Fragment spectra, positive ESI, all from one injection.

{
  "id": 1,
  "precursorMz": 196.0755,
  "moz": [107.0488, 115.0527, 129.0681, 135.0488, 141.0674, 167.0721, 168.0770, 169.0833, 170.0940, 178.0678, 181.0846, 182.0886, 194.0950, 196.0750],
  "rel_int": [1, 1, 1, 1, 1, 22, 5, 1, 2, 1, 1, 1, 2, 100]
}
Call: The ion is C13H10NO+. (p = 1.00). RT = 267 s.
Annotated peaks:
196.0750 = C13H10NO+ precursor
167.0721 = C12H9N+•
107.0488 = C7H7O+
Candidates, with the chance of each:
N-phenylanthranilic acid, O=C(O)c1ccccc1Nc1ccccc1 as [M+H-H2O]+ 0.30
Acridone, O=c1c2ccccc2[nH]c2ccccc12 as [M+H]+ 0.11
something else 0.59

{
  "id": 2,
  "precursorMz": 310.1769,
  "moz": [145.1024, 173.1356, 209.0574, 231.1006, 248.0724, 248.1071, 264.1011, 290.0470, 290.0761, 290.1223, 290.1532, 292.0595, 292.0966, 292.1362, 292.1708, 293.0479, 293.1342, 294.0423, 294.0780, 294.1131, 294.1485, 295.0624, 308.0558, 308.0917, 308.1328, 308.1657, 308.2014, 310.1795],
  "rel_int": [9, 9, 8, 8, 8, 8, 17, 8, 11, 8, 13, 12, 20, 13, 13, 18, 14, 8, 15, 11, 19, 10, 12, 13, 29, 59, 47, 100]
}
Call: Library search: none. Formula: undetermined. RT = 270 s

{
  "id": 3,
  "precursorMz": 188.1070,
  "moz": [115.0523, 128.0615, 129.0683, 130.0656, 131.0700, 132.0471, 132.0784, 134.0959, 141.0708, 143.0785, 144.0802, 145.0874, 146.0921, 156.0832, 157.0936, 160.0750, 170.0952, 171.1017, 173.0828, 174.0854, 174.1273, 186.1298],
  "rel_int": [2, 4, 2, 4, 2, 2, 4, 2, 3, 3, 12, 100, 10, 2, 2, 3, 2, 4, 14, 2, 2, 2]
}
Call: Tentative composition C12H14NO+. This spectrum alone may not be enough to confirm it. RT = 270 s

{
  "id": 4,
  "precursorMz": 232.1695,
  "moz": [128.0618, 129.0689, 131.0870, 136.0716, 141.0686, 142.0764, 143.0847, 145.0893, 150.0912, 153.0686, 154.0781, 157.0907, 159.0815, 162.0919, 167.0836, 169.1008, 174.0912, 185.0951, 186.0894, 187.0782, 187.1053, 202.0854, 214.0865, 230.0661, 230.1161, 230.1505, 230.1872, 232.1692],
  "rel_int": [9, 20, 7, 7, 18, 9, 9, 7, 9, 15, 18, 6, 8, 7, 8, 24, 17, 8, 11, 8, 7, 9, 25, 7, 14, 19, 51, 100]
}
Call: Tentative composition C15H22NO+. RT = 271 s

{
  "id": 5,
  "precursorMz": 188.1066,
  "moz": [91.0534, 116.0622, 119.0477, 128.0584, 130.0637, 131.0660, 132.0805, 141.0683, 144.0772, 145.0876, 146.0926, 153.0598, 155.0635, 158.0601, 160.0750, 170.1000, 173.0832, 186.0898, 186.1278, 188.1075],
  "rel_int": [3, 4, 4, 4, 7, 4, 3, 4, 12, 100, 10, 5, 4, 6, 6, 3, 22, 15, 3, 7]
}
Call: Ion C12H14NO+, likely [M+H]+ of C12H13NO; structure open. A better scan would help confirm this. (p = 0.79). RT = 274 s.
Annotated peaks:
188.1075 = C12H14NO+ precursor
173.0832 = C11H11NO+•
160.0750 = C10H10NO+
158.0601 = C10H8NO+
145.0876 = C10H11N+•

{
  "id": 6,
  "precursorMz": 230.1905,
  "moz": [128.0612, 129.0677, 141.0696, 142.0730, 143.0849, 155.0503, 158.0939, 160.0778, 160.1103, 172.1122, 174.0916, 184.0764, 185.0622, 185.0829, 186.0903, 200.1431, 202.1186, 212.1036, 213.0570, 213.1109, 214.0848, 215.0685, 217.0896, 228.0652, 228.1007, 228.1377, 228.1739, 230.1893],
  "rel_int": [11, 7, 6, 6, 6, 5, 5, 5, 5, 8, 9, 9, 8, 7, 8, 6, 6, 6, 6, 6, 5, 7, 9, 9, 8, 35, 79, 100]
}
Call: Ion C16H24N+, likely [M+H]+ of C16H23N; structure open. RT = 275 s

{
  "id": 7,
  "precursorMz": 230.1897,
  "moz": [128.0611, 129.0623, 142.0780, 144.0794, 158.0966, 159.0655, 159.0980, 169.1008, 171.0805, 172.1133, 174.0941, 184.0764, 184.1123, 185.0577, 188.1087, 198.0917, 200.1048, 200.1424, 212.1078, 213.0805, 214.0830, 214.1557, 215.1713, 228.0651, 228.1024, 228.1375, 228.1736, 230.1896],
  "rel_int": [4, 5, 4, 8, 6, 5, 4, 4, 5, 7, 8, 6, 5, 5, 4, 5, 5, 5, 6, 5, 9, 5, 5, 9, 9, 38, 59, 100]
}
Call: The ion is C16H24N+. A better scan would help confirm this. RT = 277 s

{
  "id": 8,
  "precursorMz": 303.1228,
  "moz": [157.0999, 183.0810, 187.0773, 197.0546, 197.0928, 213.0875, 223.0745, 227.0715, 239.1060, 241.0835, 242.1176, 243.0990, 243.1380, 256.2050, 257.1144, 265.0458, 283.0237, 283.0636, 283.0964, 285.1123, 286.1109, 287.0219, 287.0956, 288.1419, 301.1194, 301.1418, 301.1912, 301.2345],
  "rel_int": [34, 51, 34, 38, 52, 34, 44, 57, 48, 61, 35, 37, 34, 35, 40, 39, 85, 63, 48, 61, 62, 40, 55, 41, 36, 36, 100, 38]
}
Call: The ion is C17H19O5+. RT = 277 s

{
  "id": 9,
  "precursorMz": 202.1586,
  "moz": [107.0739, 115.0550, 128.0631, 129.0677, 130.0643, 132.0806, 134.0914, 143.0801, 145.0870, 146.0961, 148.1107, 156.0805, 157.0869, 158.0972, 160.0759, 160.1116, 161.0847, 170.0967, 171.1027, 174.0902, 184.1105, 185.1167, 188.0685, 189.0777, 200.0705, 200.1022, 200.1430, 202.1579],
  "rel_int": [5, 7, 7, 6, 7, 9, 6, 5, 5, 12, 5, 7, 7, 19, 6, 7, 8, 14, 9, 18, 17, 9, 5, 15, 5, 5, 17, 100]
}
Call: Tentative composition C14H20N+. This spectrum alone may not be enough to confirm it. RT = 279 s

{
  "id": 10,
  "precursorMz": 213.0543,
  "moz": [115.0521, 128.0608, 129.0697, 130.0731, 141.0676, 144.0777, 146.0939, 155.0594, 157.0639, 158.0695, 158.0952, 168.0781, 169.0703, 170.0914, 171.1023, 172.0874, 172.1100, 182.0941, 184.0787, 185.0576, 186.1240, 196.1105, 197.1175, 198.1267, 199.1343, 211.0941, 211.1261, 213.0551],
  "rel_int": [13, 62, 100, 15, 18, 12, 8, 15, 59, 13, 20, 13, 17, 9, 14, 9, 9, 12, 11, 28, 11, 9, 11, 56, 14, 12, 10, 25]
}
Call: Tentative composition C13H9O3+. A better scan would help confirm this. RT = 280 s

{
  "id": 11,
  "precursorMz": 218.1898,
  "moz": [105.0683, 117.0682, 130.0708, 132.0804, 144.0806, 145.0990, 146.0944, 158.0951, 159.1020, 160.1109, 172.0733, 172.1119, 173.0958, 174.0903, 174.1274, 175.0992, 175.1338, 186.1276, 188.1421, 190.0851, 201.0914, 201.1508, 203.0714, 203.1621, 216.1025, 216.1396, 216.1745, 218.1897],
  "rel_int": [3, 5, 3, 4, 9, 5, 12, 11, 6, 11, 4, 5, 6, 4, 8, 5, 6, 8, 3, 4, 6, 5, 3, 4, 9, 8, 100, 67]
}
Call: Ion C15H24N+, likely [M+H]+ of C15H23N; structure open. RT = 280 s

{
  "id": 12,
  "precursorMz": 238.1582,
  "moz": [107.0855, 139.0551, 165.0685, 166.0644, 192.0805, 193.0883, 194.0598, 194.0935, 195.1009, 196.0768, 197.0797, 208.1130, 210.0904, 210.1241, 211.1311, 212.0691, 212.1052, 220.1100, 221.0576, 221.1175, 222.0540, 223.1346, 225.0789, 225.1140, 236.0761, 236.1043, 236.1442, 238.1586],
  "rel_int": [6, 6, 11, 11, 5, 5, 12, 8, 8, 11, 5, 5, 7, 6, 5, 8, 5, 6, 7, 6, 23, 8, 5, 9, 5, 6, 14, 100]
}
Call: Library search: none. Formula: undetermined. Fragments with one fitting formula: 139.0551 C11H7+, 107.0855 C8H11+. RT = 281 s

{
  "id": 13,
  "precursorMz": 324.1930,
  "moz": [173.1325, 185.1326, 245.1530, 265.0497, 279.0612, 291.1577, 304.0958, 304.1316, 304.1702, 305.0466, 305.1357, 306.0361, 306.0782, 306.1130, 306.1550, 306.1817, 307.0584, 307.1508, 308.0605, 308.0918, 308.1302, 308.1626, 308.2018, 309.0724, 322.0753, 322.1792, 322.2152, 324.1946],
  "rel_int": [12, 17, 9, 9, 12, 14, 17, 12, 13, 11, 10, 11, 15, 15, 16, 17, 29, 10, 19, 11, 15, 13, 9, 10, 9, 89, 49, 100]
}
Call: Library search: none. Formula: undetermined. Precursor loses H2O to 306.1817. Fragments with one fitting formula: 173.1325 C13H17+. RT = 282 s

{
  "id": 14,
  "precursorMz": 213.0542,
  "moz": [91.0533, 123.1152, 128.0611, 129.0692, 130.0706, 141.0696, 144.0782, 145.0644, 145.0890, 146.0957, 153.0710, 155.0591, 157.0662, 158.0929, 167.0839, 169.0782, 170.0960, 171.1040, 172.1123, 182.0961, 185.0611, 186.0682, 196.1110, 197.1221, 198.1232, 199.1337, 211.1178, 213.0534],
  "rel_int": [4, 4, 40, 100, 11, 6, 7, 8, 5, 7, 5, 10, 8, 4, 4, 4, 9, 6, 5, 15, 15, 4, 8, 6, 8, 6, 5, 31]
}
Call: Tentative composition C13H9O3+. A better scan would help confirm this. (p = 0.82). RT = 283 s.
Annotated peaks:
213.0534 = C13H9O3+ precursor
141.0696 = C11H9+
129.0692 = C10H9+
128.0611 = C10H8+•

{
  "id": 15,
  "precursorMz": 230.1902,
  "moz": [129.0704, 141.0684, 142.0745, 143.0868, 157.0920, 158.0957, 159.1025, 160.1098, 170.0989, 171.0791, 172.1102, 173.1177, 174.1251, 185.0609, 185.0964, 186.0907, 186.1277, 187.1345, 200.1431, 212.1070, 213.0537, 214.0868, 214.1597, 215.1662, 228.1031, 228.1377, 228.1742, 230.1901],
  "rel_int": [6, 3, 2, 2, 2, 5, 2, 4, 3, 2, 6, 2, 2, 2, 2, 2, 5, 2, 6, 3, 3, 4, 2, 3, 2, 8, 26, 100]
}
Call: The ion is C16H24N+. A better scan would help confirm this. RT = 285 s

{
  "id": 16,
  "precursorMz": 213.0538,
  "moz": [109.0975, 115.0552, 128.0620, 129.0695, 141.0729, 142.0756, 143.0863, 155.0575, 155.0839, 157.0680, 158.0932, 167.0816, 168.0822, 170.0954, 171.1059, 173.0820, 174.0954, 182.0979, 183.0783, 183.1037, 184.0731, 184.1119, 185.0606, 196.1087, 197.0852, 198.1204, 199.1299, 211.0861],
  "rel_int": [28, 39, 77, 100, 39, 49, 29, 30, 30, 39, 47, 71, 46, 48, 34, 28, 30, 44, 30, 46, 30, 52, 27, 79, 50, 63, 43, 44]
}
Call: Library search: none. Formula: undetermined. RT = 285 s

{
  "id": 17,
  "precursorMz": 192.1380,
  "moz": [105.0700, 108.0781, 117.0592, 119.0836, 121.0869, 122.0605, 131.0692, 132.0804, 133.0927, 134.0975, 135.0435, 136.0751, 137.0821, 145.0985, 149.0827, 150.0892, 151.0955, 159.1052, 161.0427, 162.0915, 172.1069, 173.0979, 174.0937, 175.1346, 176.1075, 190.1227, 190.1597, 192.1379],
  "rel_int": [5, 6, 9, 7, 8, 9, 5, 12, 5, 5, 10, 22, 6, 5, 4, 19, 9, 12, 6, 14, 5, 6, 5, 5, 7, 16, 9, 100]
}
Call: Ion C12H18NO+, likely [M+H]+ of C12H17NO; structure open. RT = 287 s

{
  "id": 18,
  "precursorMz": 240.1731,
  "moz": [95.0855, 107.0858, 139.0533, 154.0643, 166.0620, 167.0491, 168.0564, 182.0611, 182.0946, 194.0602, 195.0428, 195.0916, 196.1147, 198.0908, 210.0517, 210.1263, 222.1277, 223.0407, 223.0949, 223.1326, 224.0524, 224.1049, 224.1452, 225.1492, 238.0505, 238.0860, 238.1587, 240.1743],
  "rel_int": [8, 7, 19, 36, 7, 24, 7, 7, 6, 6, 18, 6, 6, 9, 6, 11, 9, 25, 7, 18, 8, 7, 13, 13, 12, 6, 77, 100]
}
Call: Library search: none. Formula: undetermined. Fragments with one fitting formula: 107.0858 C8H11+, 95.0855 C7H11+. RT = 287 s

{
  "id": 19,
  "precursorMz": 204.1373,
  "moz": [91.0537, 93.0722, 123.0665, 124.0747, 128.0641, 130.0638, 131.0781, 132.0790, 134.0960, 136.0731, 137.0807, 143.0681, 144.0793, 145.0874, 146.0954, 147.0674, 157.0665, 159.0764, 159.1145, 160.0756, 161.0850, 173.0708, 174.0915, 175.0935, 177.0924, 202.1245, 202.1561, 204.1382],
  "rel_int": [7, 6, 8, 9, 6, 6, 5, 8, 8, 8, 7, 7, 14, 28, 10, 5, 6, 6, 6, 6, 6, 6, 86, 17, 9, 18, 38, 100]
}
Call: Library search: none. Formula: undetermined. Fragments with one fitting formula: 134.0960 C9H12N+, 91.0537 C7H7+. RT = 289 s

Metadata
Source given for the study: food metagenome
MS platform: maXis
Preparation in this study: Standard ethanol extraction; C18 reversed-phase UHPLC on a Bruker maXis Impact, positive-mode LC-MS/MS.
Sample metadata: material: black soil amendment; extract: ethanol; method: C18 RP-UHPLC, positive mode, maXis Impact
Data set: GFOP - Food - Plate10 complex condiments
